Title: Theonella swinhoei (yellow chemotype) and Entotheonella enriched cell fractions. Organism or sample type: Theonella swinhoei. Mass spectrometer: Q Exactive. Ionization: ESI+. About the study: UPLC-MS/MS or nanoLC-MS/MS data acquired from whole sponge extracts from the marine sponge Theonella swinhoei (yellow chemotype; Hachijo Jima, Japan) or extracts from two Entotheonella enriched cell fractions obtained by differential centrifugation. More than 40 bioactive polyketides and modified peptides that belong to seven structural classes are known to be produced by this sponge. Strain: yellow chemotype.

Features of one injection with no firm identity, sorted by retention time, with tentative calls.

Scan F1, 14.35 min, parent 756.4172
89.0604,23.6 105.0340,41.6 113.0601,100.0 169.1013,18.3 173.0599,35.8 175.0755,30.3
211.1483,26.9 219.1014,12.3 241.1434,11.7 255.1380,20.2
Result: Small ions: 169.1013 C13H13+, 89.0604 C4H9O2+. Ranked ion formulas (unconfirmed): C38H62NO14+ (score 0.61, explains 90%).

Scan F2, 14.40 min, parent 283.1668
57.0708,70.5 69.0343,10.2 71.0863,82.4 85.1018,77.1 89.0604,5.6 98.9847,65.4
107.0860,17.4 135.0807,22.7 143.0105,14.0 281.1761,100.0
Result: Small ions: 85.1018 C6H13+, 71.0863 C5H11+, 57.0708 C4H9+.

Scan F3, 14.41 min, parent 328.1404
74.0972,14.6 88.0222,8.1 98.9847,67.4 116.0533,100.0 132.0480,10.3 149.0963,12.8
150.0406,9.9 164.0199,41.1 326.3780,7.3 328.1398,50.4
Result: Small ions: 74.0972 C4H12N+.

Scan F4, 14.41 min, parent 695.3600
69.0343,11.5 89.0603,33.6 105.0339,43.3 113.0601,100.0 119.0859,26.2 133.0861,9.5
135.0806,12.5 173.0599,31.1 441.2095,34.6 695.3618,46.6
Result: Small ions: 119.0859 C9H11+, 89.0603 C4H9O2+, 69.0343 C4H5O+.

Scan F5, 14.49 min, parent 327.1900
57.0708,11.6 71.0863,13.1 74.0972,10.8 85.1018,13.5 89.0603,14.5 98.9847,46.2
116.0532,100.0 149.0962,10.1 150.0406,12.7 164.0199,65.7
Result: Small ions: 89.0603 C4H9O2+, 85.1018 C6H13+, 71.0863 C5H11+.

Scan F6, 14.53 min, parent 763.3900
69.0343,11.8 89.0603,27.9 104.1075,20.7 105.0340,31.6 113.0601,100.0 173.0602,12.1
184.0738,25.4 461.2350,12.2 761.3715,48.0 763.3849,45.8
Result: Small ions: 104.1075 C5H14NO+, 89.0603 C4H9O2+, 69.0343 C4H5O+.

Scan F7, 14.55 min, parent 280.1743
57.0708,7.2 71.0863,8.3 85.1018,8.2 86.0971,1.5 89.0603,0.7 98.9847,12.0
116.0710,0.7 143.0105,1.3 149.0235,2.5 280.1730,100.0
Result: Small ions: 85.1018 C6H13+, 71.0863 C5H11+, 57.0708 C4H9+.

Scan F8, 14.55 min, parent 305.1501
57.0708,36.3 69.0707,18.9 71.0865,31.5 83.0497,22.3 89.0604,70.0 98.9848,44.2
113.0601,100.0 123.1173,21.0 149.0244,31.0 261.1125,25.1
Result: Small ions: 89.0604 C4H9O2+, 71.0865 C5H11+, 57.0708 C4H9+.
